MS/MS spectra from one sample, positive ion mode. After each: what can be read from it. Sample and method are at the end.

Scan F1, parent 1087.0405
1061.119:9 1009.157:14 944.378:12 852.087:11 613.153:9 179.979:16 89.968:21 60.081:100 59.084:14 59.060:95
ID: Fragments with one fitting formula: 60.081 C3H10N+, 59.060 C2H7N2+. Formula: undetermined. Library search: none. Observed at 12.4 min.

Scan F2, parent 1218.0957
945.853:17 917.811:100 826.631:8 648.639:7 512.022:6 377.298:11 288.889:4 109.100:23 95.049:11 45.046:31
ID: Fragments with one fitting formula: 109.100 C8H13+, 95.049 C6H7O+. Formula: undetermined. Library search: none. Observed at 12.2 min.

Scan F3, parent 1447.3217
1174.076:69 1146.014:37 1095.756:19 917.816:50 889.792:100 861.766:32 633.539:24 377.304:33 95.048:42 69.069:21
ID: Formula: undetermined. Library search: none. Observed at 12.4 min.

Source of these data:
Organism or sample type: Rattus norvegicus
Group: pooled sample per diet group
Method: lipidomics CSH MS/MS positive
Treatment: control diet (Amioca starch, no resistant starch)
Material: plasma
Data set: Metabolomics Workbench ST000343 - GNPS - Modification of metabolites by gut microbiota in response to diet
